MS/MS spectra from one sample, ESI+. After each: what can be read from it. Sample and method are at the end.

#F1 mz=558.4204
81.0702	22 <C6H9+>
89.0598	16 <C4H9O2+>
93.0701	12 <C7H9+>
95.0856	29 <C7H11+>
97.1015	11 <C7H13+>
99.0807	16 <C6H11O+>
107.0858	17 <C8H11+>
109.1014	25 <C8H13+>
115.0756	24 <C6H11O2+>
117.0912	100 <C6H13O2+>
119.0858	13 <C9H11+>
121.1013	12 <C9H13+>
123.1170	13 <C9H15+>
133.1016	14
135.1171	13 <C10H15+>
161.1329	11 <C12H17+>
175.1334	53 <C9H19O3+>
233.1753	18 <C12H25O4+>
Which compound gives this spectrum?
Tentatively PPG (9), CC(O)COC(C)COC(C)COC(C)COC(C)COC(C)COC(C)COC(C)COC(C)CO (C27H56O10, [M+NH4]+). A better scan would help confirm this. Elutes at 729 s.
Chance of each structure for C27H56O10 [M+NH4]+: PPG (9), CC(O)COC(C)COC(C)COC(C)COC(C)COC(C)COC(C)COC(C)COC(C)CO, p=69%; not listed, p=31%

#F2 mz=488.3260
81.0702	4 <C6H9+>
85.1015	9 <C6H13+>
89.0599	54 <C4H9O2+>
95.0856	5 <C7H11+>
107.0705	8 <C4H11O3+>
109.1015	4
117.0550	6 <C5H9O3+>
133.0862	35
151.0967	5 <C6H15O4+>
177.1126	8 <C8H17O4+>
195.1230	100 <C8H19O5+>
391.3425	24 <C22H47O5+ loss of H3NO3S>
Identity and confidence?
Tentatively CCCCCCCCCCCCCCOCCOCCOCCOCCOS(=O)(=O)O or a related isomer (C22H46O8S, [M+NH4]+). Elutes at 730 s.
Chance of each structure for C22H46O8S [M+NH4]+: CCCCCCCCCCCCCCOCCOCCOCCOCCOS(=O)(=O)O, p=63%; not listed, p=37%

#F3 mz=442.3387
81.0703	17 <C6H9+>
83.0859	9 <C6H11+>
85.1014	6 <C6H13+>
93.0701	7 <C7H9+>
95.0858	18 <C7H11+>
97.1013	8 <C7H13+>
107.0859	6 <C8H11+>
109.1014	10 <C8H13+>
115.0757	18 <C6H11O2+>
117.0548	35 <C5H9O3+>
117.0911	100 <C6H13O2+>
123.1170	8 <C9H15+>
135.1171	9 <C10H15+>
165.0921	6 <C10H13O2+>
175.1332	44 <C9H19O3+>
233.1749	15 <C12H25O4+>
410.2686	13
425.3113	11 <C21H45O8+ loss of NH3>
What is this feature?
Tentatively PPG (7), CC(O)COC(C)COC(C)COC(C)COC(C)COC(C)COC(C)CO (C21H44O8, [M+NH4]+). A better scan would help confirm this. Elutes at 731 s.
Chance of each structure for C21H44O8 [M+NH4]+: PPG (7), CC(O)COC(C)COC(C)COC(C)COC(C)COC(C)COC(C)CO, p=51%; CC(O)COCC(C)OCC(C)OCC(C)OCC(C)OCC(C)OCC(C)O, p=3%; not listed, p=46%

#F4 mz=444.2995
85.1014	5 <C6H13+>
89.0599	39 <C4H9O2+>
107.0703	4
117.0549	13 <C5H9O3+>
133.0862	9
151.0968	100 <C6H15O4+>
347.3159	7 <C20H43O4+ loss of H3NO3S>
Annotation?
Tentatively 2-[2-(2-tetradecoxyethoxy)ethoxy]ethyl hydrogen sulfate, CCCCCCCCCCCCCCOCCOCCOCCOS(=O)(=O)O or a related isomer (C20H42O7S, [M+NH4]+). Class: Organic sulfuric acids and derivatives. Elutes at 731 s.
Chance of each structure for C20H42O7S [M+NH4]+: 2-[2-(2-tetradecoxyethoxy)ethoxy]ethyl hydrogen sulfate, CCCCCCCCCCCCCCOCCOCCOCCOS(=O)(=O)O, p=69%; not listed, p=31%

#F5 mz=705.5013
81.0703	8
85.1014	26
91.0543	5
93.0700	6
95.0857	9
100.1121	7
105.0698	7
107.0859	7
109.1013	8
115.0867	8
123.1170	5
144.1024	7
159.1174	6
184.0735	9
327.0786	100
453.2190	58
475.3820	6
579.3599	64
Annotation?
Small ions: 159.1174 C12H15+, 144.1024 C7H14NO2+, 115.0867 C5H11N2O+, 109.1013 C8H13+, 107.0859 C8H11+, 105.0698 C8H9+, 100.1121 C6H14N+, 95.0857 C7H11+, 93.0700 C7H9+, 91.0543 C7H7+, 85.1014 C6H13+, 81.0703 C6H9+. No formula scored well. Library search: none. Elutes at 731 s.

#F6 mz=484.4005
81.0702	84 <C6H9+>
83.0859	46 <C6H11+>
93.0700	45 <C7H9+>
95.0856	91 <C7H11+>
97.1014	75 <C7H13+>
99.0807	86 <C6H11O+>
107.0856	75 <C8H11+>
109.1014	95 <C8H13+>
125.0963	100 <C8H13O+>
133.1014	45
135.1168	48 <C10H15+>
203.1279	74 <C10H19O4+>
289.2163	64
385.3112	66 <C26H41O2+ loss of C2H13NO3>
417.3365	92 <C27H45O3+ loss of CH9NO2>
435.3463	90
449.3615	52
467.3730	46 <C28H51O5+ loss of NH3>
Best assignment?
C28H54NO5+; most likely C28H50O5 as [M+NH4]+. No structure assigned. Elutes at 732 s.

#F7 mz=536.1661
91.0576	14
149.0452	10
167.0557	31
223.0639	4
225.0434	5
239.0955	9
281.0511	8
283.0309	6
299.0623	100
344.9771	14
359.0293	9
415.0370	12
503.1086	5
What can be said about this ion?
Reads as siloxane background ion. Elutes at 732 s.

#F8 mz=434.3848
81.0701	16 <C6H9+>
85.1013	40 <C6H13+>
87.0443	92 <C4H7O2+>
89.0599	100
95.0858	20 <C7H11+>
97.0652	17 <C6H9O+>
103.0393	46 <C4H7O3+>
103.0755	31 <C5H11O2+>
107.0705	21 <C4H11O3+>
109.1015	15 <C8H13+>
119.0704	17 <C5H11O3+>
131.1069	17 <C7H15O2+>
133.0859	28
159.1022	77 <C8H15O3+>
195.1226	41 <C8H19O5+>
203.1282	50 <C10H19O4+>
269.2483	26
297.2801	16
What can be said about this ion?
Tentative composition C24H52NO5+. Class: Organooxygen compounds. A better scan would help confirm this. Elutes at 734 s.

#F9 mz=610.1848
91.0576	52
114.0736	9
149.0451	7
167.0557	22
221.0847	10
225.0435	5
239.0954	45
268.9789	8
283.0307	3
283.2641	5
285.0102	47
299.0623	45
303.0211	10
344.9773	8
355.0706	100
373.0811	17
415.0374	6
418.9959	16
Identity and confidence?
Reads as siloxane background ion. Elutes at 734 s.

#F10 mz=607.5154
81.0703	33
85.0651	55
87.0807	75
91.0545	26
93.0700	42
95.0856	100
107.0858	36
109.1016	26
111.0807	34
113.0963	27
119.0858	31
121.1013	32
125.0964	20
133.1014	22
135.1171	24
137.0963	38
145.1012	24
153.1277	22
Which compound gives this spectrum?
Formula candidates: C34H71O8+, score 0.68. If right, neutral C34H70O8, [M+H]+. Under C34H71O8+: fragments: 153.1277 C10H17O+, 145.1012 C11H13+, 137.0963 C9H13O+, 135.1171 C10H15+, 125.0964 C8H13O+, 121.1013 C9H13+, 119.0858 C9H11+, 113.0963 C7H13O+, 111.0807 C7H11O+, 109.1016 C8H13+, 107.0858 C8H11+, 95.0856 C7H11+, 93.0700 C7H9+, 91.0545 C7H7+, 87.0807 C5H11O+, 85.0651 C5H9O+, 81.0703 C6H9+. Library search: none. Elutes at 741 s.

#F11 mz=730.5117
75.0443	17 <C3H7O2+>
97.0651	23 <C6H9O+>
107.0857	54 <C8H11+>
109.1014	23 <C8H13+>
119.0857	17 <C9H11+>
125.0600	44 <C7H9O2+>
125.0964	98 <C8H13O+>
127.0757	16 <C7H11O2+>
149.0964	45 <C10H13O+>
167.1069	29 <C10H15O2+>
189.1275	18 <C13H17O+>
261.1857	20 <C17H25O2+>
279.1965	20 <C17H27O3+>
301.2163	19 <C20H29O2+>
319.2277	34 <C20H31O3+>
443.3173	26
461.3271	100
631.4207	43 <C37H59O8+ loss of C2H13NO3>
Annotation?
The ion is C39H72NO11+. Elutes at 741 s.

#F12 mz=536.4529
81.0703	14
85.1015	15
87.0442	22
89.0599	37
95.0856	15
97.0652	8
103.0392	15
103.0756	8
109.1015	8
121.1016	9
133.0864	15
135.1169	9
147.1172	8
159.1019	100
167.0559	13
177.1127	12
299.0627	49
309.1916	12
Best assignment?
Small ions: 159.1019 C8H15O3+, 147.1172 C11H15+, 135.1169 C10H15+, 121.1016 C9H13+, 109.1015 C8H13+, 103.0756 C5H11O2+, 103.0392 C4H7O3+, 97.0652 C6H9O+, 95.0856 C7H11+, 89.0599 C4H9O2+, 87.0442 C4H7O2+, 85.1015 C6H13+, 81.0703 C6H9+. Often a marker: 89.0599 (polyethylene glycol unit); isomers are possible. No formula scored well. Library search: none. Elutes at 743 s.

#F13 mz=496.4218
81.0702	4 <C6H9+>
83.0858	3
85.1015	15 <C6H13+>
89.0600	100
95.0858	5 <C7H11+>
109.1015	4
121.0651	3
133.0862	65
177.1125	17
195.1224	3
227.1279	6 <C12H19O4+>
239.1501	4
283.1758	39 <C12H27O7+>
479.3967	10
Which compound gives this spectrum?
C26H58NO7+; most likely C26H54O7 as [M+NH4]+. No structure assigned. Elutes at 745 s.
Chance of each structure for C26H54O7 [M+NH4]+: 3,6,9,12,15,18-Hexaoxadotriacontan-1-ol, CCCCCCCCCCCCCCOCCOCCOCCOCCOCCOCCO, p=30%; CCCCCCCCCCCCC(C)OCCOCCOCCOCCOCCOCCO (in silico), p=7%; not listed, p=63%

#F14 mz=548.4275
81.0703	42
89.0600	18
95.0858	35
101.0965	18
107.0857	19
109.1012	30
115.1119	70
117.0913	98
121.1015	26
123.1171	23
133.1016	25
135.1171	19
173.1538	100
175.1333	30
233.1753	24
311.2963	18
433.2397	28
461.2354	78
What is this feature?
Small ions: 173.1538 C10H21O2+, 135.1171 C10H15+, 123.1171 C9H15+, 121.1015 C9H13+, 117.0913 C6H13O2+, 115.1119 C7H15O+, 109.1012 C8H13+, 107.0857 C8H11+, 101.0965 C6H13O+, 95.0858 C7H11+, 89.0600 C4H9O2+, 81.0703 C6H9+. Often a marker: 89.0600 (polyethylene glycol unit); isomers are possible. No formula scored well. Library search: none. Elutes at 745 s.

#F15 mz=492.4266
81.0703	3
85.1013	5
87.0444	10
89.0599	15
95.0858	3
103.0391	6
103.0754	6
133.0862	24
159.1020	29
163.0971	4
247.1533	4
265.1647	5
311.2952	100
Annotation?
Tentative composition C27H58NO6+. Another ion of the same compound would help confirm this. Some main peaks are unassigned, so the spectrum may be mixed. Elutes at 747 s.

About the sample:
Source given for the study: environmental samples
MS platform: Q Exactive
Material: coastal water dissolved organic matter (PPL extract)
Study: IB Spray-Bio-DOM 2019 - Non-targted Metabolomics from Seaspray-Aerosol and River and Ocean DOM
